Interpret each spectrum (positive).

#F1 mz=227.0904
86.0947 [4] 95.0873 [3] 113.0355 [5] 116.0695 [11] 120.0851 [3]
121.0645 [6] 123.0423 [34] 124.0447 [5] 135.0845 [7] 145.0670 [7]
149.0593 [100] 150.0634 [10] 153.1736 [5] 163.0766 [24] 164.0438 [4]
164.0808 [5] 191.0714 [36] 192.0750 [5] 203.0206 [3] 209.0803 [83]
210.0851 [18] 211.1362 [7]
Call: Tentative composition C11H15O5+. This ion alone may not settle the call. Estimated probability 0.87. RT 66 s.
Peaks: 209.0803 = C11H13O4+; 149.0593 = C9H9O2+; 121.0645 = C8H9O+

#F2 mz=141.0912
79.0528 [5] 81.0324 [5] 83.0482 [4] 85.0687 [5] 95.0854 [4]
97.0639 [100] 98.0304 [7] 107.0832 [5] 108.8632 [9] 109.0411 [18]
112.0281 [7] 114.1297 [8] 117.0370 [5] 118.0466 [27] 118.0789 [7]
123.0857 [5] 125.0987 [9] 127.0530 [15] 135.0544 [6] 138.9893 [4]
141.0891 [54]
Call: Formula candidates: C8H13O2+, score 0.10. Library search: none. RT 64 s.

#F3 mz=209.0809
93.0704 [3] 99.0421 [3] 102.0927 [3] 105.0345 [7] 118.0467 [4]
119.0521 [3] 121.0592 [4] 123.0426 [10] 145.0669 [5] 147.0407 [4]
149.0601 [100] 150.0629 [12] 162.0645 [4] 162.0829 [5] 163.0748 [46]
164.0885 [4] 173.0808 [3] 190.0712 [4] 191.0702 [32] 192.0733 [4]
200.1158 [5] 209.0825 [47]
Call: The ion is C11H13O4+. This scan alone may not settle the call. Estimated probability 0.91. RT 59 s.
Peaks: 209.0825 = C11H13O4+ precursor; 191.0702 = C11H11O3+; 163.0748 = C10H11O2+; 149.0601 = C9H9O2+

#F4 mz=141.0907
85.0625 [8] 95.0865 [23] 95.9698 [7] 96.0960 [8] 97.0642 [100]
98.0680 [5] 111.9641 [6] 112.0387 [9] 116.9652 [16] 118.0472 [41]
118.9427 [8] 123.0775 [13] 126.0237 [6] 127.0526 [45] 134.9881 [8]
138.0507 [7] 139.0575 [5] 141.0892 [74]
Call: The ion is C8H13O2+. This scan alone may not settle the call. RT 63 s.

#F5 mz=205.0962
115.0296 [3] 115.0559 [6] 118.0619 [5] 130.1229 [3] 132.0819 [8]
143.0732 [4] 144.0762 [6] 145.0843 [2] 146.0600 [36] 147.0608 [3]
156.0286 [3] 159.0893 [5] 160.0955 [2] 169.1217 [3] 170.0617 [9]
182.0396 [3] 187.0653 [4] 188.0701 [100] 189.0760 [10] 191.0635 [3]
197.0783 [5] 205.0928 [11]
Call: Likely Tryptophan, NC(Cc1c[nH]c2ccccc12)C(=O)O (C11H12N2O2, [M+H]+). Likely class: Indoles and derivatives. This scan alone may not settle the call. Estimated probability 0.87. RT 56 s.
Peaks: 188.0701 = C11H10NO2+; 146.0600 = C9H8NO+
Chance of each structure for C11H12N2O2 [M+H]+: Tryptophan, NC(Cc1c[nH]c2ccccc12)C(=O)O 0.87; something else 0.13

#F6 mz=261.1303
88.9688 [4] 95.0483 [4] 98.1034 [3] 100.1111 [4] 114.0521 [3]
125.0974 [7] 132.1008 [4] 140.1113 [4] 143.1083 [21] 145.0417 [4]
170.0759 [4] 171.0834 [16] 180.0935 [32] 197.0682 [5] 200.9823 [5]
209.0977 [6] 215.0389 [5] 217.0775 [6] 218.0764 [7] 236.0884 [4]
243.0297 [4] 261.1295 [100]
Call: Tentative composition C10H22NaO6+. This ion alone may not settle the call. RT 55 s.

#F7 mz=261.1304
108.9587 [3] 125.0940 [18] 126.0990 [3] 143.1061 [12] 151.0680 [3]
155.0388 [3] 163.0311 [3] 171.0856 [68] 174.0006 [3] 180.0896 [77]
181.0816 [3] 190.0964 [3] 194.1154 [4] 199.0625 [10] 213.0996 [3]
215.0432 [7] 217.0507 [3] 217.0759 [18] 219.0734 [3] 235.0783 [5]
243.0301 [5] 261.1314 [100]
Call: Tentative composition C10H22NaO6+. This ion alone may not settle the call. RT 56 s.

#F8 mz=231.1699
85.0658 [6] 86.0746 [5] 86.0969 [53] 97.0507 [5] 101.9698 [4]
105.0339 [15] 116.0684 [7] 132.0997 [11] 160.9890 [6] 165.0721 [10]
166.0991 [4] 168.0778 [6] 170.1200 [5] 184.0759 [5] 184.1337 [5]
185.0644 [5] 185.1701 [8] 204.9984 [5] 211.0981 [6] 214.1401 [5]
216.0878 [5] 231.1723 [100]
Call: Low-mass fragments fit 86.0969 C5H12N+. Formula candidates: C11H23N2O3+, score 0.16. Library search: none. RT 55 s.

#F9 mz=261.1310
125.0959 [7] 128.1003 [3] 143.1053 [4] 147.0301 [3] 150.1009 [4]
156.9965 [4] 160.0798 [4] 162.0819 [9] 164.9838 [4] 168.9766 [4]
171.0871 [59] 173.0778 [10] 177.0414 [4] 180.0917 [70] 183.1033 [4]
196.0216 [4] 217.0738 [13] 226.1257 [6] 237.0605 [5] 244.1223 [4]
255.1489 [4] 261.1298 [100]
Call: Tentative composition C10H22NaO6+. This ion alone may not settle the call. RT 56 s.

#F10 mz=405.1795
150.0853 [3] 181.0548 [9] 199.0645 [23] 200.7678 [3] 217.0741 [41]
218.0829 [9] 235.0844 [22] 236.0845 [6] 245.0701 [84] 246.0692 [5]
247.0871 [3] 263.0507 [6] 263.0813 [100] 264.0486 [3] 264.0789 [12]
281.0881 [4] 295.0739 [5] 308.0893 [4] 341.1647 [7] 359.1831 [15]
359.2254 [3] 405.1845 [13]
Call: Tentative composition C24H25N2O4+. This scan alone may not settle the call. Estimated probability 0.69. RT 57 s.
Peaks: 405.1845 = C24H25N2O4+ precursor; 341.1647 = C23H21N2O+; 295.0739 = C21H11O2+; 263.0813 = C16H11N2O2+; 245.0701 = C16H9N2O+; 235.0844 = C12H13NO4+•

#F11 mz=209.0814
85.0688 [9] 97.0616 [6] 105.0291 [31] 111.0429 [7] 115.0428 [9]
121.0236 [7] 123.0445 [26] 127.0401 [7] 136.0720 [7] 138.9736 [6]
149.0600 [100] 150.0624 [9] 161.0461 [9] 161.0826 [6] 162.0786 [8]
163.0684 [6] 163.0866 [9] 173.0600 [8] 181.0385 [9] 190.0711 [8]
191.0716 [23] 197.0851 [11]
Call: The ion is C11H13O4+. This scan alone may not settle the call. Estimated probability 0.94. RT 58 s.
Peaks: 173.0600 = C11H9O2+; 149.0600 = C9H9O2+; 123.0445 = C7H7O2+; 111.0429 = C6H7O2+

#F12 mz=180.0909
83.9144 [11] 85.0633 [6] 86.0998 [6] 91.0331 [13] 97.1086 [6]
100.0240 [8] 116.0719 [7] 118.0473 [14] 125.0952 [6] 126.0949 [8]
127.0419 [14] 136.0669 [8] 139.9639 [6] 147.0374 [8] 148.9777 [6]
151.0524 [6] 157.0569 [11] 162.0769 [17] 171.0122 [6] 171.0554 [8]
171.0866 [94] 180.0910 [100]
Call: No confident formula. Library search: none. RT 56 s.

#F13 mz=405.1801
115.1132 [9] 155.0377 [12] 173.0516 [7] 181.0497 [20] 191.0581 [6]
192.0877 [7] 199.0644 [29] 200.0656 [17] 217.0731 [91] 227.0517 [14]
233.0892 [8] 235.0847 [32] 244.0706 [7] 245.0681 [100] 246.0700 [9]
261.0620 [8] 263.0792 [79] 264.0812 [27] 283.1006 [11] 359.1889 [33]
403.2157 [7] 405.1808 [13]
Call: Tentative composition C24H25N2O4+. This scan alone may not settle the call. RT 57 s.

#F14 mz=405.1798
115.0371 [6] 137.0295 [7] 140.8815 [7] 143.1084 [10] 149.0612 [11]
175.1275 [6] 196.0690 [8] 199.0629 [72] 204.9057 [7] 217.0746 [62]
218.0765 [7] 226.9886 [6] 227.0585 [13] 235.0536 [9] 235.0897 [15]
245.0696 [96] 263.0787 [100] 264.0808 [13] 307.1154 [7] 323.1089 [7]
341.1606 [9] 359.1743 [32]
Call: Tentative composition C24H25N2O4+. This scan alone may not settle the call. Estimated probability 0.70. RT 56 s.
Peaks: 359.1743 = C23H23N2O2+; 245.0696 = C16H9N2O+; 217.0746 = C15H9N2+; 199.0629 = C12H9NO2+•

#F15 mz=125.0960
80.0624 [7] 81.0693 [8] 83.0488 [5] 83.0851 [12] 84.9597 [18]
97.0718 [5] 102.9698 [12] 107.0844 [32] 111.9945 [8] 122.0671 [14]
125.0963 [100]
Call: Likely formula C8H12O ([M+H]+, ion C8H13O+). Estimated probability 0.76. RT 55 s.
Peaks: 125.0963 = C8H13O+ precursor; 107.0844 = C8H11+; 83.0851 = C6H11+; 83.0488 = C5H7O+; 81.0693 = C6H9+
Chance of each structure for C8H12O [M+H]+: 1-(3-methylcyclopent-2-en-1-yl)ethanone, CC(=O)C1C=C(C)CC1 0.19; 2,2-dimethylcyclohex-3-en-1-one, CC1(C)C=CCCC1=O 0.05; 2-methyl-3-methylidenecyclohexan-1-one, C=C1CCCC(=O)C1C 0.04; something else 0.72

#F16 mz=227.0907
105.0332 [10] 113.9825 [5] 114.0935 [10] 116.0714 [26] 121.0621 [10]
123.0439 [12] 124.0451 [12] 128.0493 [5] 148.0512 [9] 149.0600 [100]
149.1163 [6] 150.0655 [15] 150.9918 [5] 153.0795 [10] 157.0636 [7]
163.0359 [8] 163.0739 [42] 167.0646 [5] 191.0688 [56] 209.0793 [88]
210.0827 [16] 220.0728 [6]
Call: The ion is C11H15O5+. This ion alone may not settle the call. RT 62 s.

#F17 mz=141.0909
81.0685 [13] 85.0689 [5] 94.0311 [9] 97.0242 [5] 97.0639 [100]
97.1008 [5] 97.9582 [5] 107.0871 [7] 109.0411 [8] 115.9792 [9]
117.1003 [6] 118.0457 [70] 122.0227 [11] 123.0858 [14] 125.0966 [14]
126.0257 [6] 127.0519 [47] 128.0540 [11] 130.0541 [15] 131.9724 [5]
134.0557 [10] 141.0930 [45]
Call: The ion is C8H13O2+. Some main peaks are unassigned, so the spectrum may be mixed. RT 61 s.

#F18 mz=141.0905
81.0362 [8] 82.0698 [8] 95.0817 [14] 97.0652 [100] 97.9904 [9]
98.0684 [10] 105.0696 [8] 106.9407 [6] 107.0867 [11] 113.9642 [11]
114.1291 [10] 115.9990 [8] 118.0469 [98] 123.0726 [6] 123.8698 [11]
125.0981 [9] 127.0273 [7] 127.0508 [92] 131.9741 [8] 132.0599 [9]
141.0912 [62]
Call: The ion is C8H13O2+. This scan alone may not settle the call. Some main peaks are unassigned, so the spectrum may be mixed. RT 62 s.

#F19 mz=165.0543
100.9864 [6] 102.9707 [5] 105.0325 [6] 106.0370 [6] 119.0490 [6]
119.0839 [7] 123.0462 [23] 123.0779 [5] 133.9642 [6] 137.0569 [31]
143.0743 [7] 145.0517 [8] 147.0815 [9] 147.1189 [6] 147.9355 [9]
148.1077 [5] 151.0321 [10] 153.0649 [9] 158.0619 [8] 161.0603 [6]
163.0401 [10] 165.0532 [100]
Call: The ion is C9H9O3+. RT 67 s.

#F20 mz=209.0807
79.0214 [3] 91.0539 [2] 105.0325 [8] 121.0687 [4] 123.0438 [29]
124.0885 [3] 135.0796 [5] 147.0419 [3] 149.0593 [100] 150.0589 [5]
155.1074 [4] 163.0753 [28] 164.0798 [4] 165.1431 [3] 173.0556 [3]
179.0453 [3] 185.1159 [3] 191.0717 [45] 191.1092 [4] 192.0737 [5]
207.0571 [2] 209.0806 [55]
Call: The ion is C11H13O4+. This scan alone may not settle the call. Estimated probability 0.91. RT 60 s.
Peaks: 209.0806 = C11H13O4+ precursor; 163.0753 = C10H11O2+; 149.0593 = C9H9O2+; 135.0796 = C9H11O+; 123.0438 = C7H7O2+; 105.0325 = C7H5O+

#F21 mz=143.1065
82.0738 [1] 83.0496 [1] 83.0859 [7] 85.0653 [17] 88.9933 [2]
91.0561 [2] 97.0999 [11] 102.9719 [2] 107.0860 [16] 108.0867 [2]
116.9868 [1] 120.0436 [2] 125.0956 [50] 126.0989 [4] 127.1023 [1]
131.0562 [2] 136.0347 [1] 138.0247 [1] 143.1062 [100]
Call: Likely formula C8H14O2 ([M+H]+, ion C8H15O2+). This scan alone may not settle the call. Estimated probability 0.92. RT 54 s.
Peaks: 143.1062 = C8H15O2+ precursor; 125.0956 = C8H13O+; 107.0860 = C8H11+; 85.0653 = C5H9O+; 83.0859 = C6H11+
Chance of each structure for C8H14O2 [M+H]+: gamma-Octanolactone, CCCCC1CCC(=O)O1 0.09; 3,6-Octanedione, CCC(=O)CCC(=O)CC 0.04; 6-methylheptane-2,5-dione, CC(=O)CCC(=O)C(C)C 0.03; 3-methylheptane-2,6-dione, CC(=O)CCC(C)C(C)=O 0.03; 2,5-Octanedione, CCCC(=O)CCC(C)=O 0.03; something else 0.78

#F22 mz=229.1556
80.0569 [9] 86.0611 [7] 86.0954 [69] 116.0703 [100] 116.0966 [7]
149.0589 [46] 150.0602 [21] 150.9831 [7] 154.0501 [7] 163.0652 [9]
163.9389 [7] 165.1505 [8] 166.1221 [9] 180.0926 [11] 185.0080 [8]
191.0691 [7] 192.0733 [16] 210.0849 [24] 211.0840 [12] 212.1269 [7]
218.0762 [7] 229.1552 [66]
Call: Likely formula C11H20N2O3 ([M+H]+, ion C11H21N2O3+). This scan alone may not settle the call. Estimated probability 0.83. RT 59 s.
Peaks: 229.1552 = C11H21N2O3+ precursor; 212.1269 = C11H18NO3+; 166.1221 = C10H16NO+; 116.0703 = C5H10NO2+; 86.0954 = C5H12N+
Chance of each structure for C11H20N2O3 [M+H]+: H-Ile-Pro-OH, CCC(C)C(N)C(=O)N1CCCC1C(=O)O 0.18; Leucylproline, CC(C)CC(N)C(=O)N1CCCC1C(=O)O 0.07; something else 0.75

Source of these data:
Organism: Homo sapiens
Instrument: maXis
Study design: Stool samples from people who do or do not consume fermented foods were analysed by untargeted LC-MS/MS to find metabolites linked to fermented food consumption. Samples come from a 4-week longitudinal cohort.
Material: feces
Data set: Danone fermentation study
Accession: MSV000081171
